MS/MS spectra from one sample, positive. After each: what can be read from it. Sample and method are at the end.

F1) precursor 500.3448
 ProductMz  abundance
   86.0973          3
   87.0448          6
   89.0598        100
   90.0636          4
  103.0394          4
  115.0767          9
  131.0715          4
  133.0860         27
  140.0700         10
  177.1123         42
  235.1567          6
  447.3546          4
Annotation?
Small ions: 89.0598 C4H9O2+, 87.0448 C4H7O2+. Observed at 3.2 min.

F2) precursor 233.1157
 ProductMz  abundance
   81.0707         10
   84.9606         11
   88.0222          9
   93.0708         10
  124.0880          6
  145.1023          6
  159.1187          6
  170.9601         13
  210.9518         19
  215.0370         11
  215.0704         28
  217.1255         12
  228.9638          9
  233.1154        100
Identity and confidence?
Tentative composition C12H18NaO3+. This scan alone may not settle the call. Observed at 3.1 min.

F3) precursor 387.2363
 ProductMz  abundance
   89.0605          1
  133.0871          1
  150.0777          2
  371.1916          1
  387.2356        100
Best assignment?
The ion is C18H36NaO7+. This ion alone may not settle the call. Observed at 3.3 min.

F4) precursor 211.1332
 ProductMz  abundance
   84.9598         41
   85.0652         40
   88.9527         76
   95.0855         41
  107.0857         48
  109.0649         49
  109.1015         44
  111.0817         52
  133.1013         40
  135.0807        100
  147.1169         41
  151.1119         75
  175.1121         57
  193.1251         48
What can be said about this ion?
C12H19O3+; most likely C12H18O3 as [M+H]+. No structure assigned. Estimated probability 0.76. Observed at 3.2 min.
Peaks: 85.0652 C5H9O+; 95.0855 C7H11+; 107.0857 C8H11+; 109.0649 C7H9O+; 109.1015 C8H13+; 133.1013 C10H13+ (loss of C2H6O3); 135.0807 C9H11O+ (loss of C3H8O2); 147.1169 C11H15+ (loss of CH2O2 + H2O); 151.1119 C10H15O+ (loss of C2H4O2); 175.1121 C12H15O+ (loss of 2 H2O)

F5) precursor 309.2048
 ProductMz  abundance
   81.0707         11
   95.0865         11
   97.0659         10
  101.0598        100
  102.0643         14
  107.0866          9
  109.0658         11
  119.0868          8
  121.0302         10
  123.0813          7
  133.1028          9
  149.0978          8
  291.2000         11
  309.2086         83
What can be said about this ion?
Small ions: 101.0598 C5H9O2+, 81.0707 C6H9+. Observed at 3.2 min.

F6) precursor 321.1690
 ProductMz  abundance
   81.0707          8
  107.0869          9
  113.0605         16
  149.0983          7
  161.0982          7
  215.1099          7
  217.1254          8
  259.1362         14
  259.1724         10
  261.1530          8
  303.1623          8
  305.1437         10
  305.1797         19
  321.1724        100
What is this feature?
Small ions: 113.0605 C6H9O2+, 81.0707 C6H9+. Observed at 3.1 min.

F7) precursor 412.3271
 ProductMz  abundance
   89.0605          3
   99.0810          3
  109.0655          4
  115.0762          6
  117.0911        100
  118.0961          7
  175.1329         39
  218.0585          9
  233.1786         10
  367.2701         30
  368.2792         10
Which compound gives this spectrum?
Tentative composition C20H46NO7+. Estimated probability 0.59. Observed at 3.2 min.
Ranked candidates for C20H42O7 [M+NH4]+: CCOCC(C)OCC(C)OCC(C)OCC(C)OCC(C)OCC(C)O, p=0.32; CCOC(C)COC(C)COC(C)COC(C)COC(C)COC(C)CO, p=0.15; other, p=0.53
Peaks: 115.0762 C6H11O2+; 117.0911 C6H13O2+; 175.1329 C9H19O3+; 367.2701 C18H39O7+ (loss of C2H7N)

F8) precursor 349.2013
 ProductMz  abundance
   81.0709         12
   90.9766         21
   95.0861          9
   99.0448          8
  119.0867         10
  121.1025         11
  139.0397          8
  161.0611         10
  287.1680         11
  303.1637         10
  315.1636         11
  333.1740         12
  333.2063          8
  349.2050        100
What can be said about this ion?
Small ions: 139.0397 C7H7O3+, 99.0448 C5H7O2+, 95.0861 C7H11+. Observed at 3.2 min.

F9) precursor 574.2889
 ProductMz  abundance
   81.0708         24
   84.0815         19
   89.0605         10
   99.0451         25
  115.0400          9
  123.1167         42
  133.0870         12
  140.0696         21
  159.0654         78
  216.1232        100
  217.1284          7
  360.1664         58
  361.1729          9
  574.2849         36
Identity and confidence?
Tentative composition C27H44NO12+. Estimated probability 0.78. Observed at 3.2 min.
Peaks: 81.0708 C6H9+; 84.0815 C5H10N+; 89.0605 C4H9O2+; 99.0451 C5H7O2+; 115.0400 C5H7O3+; 123.1167 C9H15+; 159.0654 C7H11O4+; 216.1232 C10H18NO4+; 360.1664 C16H26NO8+; 574.2849 C27H44NO12+ (precursor)

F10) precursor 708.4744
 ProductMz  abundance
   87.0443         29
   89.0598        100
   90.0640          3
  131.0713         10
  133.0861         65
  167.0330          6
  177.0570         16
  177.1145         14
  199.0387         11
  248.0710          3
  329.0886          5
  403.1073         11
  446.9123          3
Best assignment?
C32H70NO15+; most likely C32H66O15 as [M+NH4]+. No structure assigned. Class: Organooxygen compounds. Estimated probability 0.81. Observed at 3.2 min.
Peaks: 87.0443 C4H7O2+; 89.0598 C4H9O2+; 131.0713 C6H11O3+; 133.0861 C6H13O3+; 177.0570 C13H7N+•; 177.1145 C11H15NO+•; 199.0387 C12H7O3+; 329.0886 C14H17O9+

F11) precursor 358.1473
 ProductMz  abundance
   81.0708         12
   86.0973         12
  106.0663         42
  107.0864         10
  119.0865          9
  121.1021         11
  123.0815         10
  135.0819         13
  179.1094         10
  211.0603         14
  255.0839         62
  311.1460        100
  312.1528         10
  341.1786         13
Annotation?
Small ions: 121.1021 C9H13+, 119.0865 C9H11+, 107.0864 C8H11+, 86.0973 C5H12N+, 81.0708 C6H9+. Observed at 3.2 min.

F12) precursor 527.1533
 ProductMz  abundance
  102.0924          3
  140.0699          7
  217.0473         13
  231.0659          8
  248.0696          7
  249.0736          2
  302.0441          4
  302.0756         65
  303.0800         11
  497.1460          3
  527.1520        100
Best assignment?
Tentative composition C25H28NaO11+. Estimated probability 0.79. Observed at 3.2 min.
Peaks: 217.0473 C10H10NaO4+; 231.0659 C13H11O4+; 302.0756 C14H15NaO6+•; 527.1520 C25H28NaO11+ (precursor)

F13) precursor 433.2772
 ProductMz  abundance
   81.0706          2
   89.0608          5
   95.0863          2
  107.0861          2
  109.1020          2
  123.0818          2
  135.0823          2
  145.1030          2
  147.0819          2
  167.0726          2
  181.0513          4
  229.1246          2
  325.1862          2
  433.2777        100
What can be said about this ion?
The ion is C20H42NaO8+. This ion alone may not settle the call. Observed at 3.3 min.

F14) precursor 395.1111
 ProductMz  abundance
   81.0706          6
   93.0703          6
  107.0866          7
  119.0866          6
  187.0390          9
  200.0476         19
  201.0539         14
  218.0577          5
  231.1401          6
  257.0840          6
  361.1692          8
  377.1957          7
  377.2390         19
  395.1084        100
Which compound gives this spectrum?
Tentative composition C20H20NaO7+. Observed at 3.2 min.

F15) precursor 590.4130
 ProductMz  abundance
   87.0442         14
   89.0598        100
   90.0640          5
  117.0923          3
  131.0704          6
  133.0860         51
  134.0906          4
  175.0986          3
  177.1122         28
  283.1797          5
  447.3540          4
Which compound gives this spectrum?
C27H60NO12+; most likely C27H56O12 as [M+NH4]+. No structure assigned. Class: Organooxygen compounds. Estimated probability 0.77. Observed at 3.3 min.
Ranked candidates for C27H56O12 [M+NH4]+: CC(CO)OCC(C)OCC(C)OCC(C)OCC(C)OCCOCCOCCOCCOCCOCCO (in silico), p=0.13; CCC(C)COCCOCCOCCOCCOCCOCCOCCOCCOCCOCCOCCO, p=0.07; CCCCCOCCOCCOCCOCCOCCOCCOCCOCCOCCOCCOCCO, p=0.03; other, p=0.77
Peaks: 87.0442 C4H7O2+; 89.0598 C4H9O2+; 131.0704 C6H11O3+; 133.0860 C6H13O3+; 177.1122 C8H17O4+

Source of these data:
Organism or sample type: Zea mays
Acquired on: Q-Exactive
Preparation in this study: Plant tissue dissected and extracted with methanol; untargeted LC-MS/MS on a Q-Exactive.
Extract: methanol
Material: corn plant tissue
Treatment: untreated control
Data set: Corn-Bacillus Interaction V
Keywords: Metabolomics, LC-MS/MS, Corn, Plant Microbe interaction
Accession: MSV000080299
